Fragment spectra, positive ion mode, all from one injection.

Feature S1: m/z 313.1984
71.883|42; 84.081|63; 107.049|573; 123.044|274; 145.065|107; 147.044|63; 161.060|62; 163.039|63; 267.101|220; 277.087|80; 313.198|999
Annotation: By mass alone: 107.049 C7H7O+, 84.081 C5H10N+. RT 2.7 min.

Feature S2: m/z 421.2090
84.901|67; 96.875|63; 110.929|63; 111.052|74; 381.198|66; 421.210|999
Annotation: Best ion formula, uncertain: C23H30N2NaO4+. RT 4.0 min.

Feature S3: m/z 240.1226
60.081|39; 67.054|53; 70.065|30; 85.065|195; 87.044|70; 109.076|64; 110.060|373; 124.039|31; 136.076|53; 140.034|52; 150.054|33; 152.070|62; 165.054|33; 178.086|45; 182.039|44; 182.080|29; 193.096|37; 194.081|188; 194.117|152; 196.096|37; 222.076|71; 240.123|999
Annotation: Neutral losses: CH2O2 to 194.117, C2H6O to 194.081. Main product ions: 110.060 C6H8NO+, 85.065 C5H9O+. Ion C12H18NO4+, likely [M+H]+ of C12H17NO4; structure open. RT 0.4 min.

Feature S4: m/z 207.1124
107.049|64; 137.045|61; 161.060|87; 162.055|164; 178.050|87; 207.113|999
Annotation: Neutral losses: C2H7N to 162.055. Assigned ions: 162.055 C9H8NO2+, 161.060 C10H9O2+, 107.049 C7H7O+. Ion C11H15N2O2+, likely [M+H]+ of C11H14N2O2; structure open. RT 0.6 min.

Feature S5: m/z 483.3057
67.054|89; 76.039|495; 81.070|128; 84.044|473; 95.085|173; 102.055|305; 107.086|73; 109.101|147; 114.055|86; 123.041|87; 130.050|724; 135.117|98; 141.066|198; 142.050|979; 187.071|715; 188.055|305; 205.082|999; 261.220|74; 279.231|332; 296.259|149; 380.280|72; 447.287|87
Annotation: Fragment formulas: 205.082 C7H13N2O5+, 187.071 C7H11N2O4+, 142.050 C6H8NO3+, 130.050 C5H8NO3+. Ion C25H43N2O7+, likely [M+H]+ of C25H42N2O7; structure open. Class: Carboxylic acids and derivatives. RT 5.6 min.

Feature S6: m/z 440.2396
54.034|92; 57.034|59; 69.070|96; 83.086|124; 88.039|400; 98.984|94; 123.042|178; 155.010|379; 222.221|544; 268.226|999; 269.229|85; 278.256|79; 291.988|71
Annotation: By mass alone: 88.039 C3H6NO2+, 83.086 C6H11+, 69.070 C5H9+. RT 5.4 min.

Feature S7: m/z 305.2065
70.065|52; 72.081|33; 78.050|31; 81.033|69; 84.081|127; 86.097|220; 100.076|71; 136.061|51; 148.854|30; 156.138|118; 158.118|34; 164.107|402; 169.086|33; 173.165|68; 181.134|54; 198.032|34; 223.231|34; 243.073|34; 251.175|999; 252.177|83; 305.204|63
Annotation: Neutral losses: 3 H2O to 251.175. By mass alone: 156.138 C9H18NO+, 86.097 C5H12N+, 84.081 C5H10N+. Commonly read as 86.097 (leucine or isoleucine immonium), though other structures fit. Formula candidates: C14H29N2O5+ (70% of fragment height). RT 0.5 min.

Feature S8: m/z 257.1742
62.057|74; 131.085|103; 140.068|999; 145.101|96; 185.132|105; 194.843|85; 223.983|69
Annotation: Best ion formula, uncertain: C14H25O4+. Another ion of the same compound would help confirm this. Some main peaks are unassigned, so the spectrum may be mixed. RT 3.8 min.

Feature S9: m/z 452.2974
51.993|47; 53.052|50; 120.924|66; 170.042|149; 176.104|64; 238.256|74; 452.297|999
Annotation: Peaks explained: 176.104 C9H15NNaO+, 170.042 C5H9NNaO4+. Best ion formula, uncertain: C23H43NNaO6+. RT 6.0 min.

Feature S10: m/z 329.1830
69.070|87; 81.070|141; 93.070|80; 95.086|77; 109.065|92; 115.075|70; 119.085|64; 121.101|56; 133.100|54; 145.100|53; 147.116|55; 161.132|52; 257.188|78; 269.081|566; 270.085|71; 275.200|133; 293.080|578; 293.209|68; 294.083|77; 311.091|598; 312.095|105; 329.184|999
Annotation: By mass alone: 109.065 C7H9O+, 81.070 C6H9+, 69.070 C5H9+. RT 3.5 min.

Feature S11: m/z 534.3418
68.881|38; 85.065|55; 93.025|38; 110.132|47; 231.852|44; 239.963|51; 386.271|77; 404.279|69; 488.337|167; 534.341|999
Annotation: Neutral losses: CH2O2 to 488.337. Assigned ions: 488.337 C29H46NO5+, 404.279 C24H38NO4+. Best ion formula, uncertain: C30H48NO7+. RT 4.4 min.

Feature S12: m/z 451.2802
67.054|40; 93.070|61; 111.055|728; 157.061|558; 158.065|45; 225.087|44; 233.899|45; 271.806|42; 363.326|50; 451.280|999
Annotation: The ion is C24H39N2O6+. A better scan would help confirm this. RT 4.2 min.

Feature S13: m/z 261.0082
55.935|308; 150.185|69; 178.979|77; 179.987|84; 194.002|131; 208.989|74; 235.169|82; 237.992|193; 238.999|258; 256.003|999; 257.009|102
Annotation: Probably not a sample metabolite as such: iron adduct ion, FeC11H11NO3+. RT 2.6 min.

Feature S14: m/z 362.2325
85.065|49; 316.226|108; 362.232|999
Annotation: Best ion formula, uncertain: C21H32NO4+. A better scan would help confirm this. RT 2.3 min.

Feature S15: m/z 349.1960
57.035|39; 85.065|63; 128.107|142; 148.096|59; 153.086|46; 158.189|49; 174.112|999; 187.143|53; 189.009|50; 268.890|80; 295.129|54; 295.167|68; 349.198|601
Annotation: Fragments: 174.112 C8H16NO3+, 153.086 C4H13N2O4+, 148.096 C6H14NO3+, 128.107 C7H14NO+, 85.065 C5H9O+. Ion C15H29N2O7+, likely [M+H]+ of C15H28N2O7; structure open. RT 0.4 min.

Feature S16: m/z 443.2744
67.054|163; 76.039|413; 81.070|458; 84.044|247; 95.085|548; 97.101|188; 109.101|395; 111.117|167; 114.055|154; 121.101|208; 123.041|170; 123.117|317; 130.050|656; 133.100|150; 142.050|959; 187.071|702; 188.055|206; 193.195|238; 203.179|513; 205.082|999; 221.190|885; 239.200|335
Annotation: Assigned ions: 221.190 C15H25O+, 205.082 C7H13N2O5+, 187.071 C7H11N2O4+, 142.050 C6H8NO3+. Ion C22H39N2O7+, likely [M+H]+ of C22H38N2O7; structure open. RT 5.2 min.

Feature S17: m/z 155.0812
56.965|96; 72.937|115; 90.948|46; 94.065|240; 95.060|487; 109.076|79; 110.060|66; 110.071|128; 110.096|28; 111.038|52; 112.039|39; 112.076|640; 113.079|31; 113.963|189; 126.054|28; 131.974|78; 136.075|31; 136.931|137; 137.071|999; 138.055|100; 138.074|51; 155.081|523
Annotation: Neutral losses: NH3 to 138.055, H2O to 137.071, HNCO to 112.076, C2H4O2 to 95.060. Fragments: 137.071 C7H9N2O+, 112.076 C6H10NO+, 95.060 C5H7N2+. Ion C7H11N2O2+, likely [M+H]+ of C7H10N2O2; structure open. RT 0.4 min.

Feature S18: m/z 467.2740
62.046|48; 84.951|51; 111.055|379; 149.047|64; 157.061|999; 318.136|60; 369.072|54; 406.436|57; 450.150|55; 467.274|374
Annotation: Best ion formula, uncertain: C24H39N2O7+. Another ion of the same compound would help confirm this. RT 3.7 min.

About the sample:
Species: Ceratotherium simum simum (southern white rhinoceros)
MS platform: Q Exactive
Method: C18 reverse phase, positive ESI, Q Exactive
Setting: zoo
Extract: methanol-water (1:1)
Health: healthy
Sex: female
Latitude and longitude as deposited: 32.88 N, 117.23 W
Material: feces
Dataset: SD Zoo - Rhino fecal samples 2019
Keywords: Rhino, fecal
Accession: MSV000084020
